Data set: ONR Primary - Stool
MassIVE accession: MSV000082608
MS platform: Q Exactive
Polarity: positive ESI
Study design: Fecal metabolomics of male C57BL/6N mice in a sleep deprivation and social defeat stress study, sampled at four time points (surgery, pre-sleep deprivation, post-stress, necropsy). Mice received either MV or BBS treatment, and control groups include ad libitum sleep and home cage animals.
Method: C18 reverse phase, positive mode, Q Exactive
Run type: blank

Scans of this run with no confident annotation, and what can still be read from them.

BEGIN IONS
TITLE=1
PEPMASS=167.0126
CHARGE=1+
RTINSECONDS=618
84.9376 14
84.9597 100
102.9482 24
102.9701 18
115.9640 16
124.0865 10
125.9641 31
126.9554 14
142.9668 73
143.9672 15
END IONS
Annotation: Likely inorganic or metal-containing ion.

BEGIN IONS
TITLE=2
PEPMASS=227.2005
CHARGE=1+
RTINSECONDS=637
55.0545 7 C4H7+
57.0703 10 C4H9+
93.0700 10 C7H9+
100.1122 8
112.9804 8
121.0643 9
227.2006 100 C14H27O2+ (precursor)
END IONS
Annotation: C14H27O2+; most likely C14H26O2 as [M+H]+. No structure assigned.
Chance of each structure for C14H26O2 [M+H]+: 1,1-Diethoxy-3,7-dimethyl-2,6-octadiene, CCOC(C=C(C)CCC=C(C)C)OCC, p=0.44; 4-(1-butoxypropan-2-yl)-1-methyl-7-oxabicyclo[4.1.0]heptane, CCCCOCC(C)C1CCC2(C)OC2C1, p=0.05; none of these, p=0.51

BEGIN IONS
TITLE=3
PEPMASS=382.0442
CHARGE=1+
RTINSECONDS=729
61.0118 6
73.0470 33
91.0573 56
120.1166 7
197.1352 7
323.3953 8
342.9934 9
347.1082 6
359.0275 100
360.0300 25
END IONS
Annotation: Likely siloxane background ion.

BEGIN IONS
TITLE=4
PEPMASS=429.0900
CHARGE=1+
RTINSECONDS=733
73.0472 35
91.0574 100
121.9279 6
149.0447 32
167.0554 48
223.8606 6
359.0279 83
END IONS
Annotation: Likely siloxane background ion.

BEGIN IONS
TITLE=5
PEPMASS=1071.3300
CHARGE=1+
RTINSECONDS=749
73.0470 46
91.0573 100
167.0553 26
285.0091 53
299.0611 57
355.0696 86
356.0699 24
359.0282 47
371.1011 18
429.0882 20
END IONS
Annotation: Likely siloxane background ion.

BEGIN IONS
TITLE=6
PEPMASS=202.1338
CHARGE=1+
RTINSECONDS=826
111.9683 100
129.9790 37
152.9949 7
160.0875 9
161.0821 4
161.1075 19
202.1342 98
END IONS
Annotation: Best ion formula, uncertain: C12H16N3+. This scan alone may not settle the call.

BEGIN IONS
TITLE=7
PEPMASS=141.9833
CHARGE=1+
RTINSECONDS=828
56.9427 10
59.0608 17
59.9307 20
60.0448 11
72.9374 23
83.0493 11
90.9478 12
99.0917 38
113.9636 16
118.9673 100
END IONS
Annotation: No confident formula. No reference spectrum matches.

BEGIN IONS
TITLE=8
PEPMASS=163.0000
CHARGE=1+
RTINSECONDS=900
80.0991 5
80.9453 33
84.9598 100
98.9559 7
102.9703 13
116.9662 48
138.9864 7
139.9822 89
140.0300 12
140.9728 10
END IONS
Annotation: Likely inorganic or metal-containing ion.

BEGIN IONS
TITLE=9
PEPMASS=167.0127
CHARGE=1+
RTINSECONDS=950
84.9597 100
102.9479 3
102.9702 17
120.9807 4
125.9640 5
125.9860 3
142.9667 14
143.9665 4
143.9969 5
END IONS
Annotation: Likely inorganic or metal-containing ion.
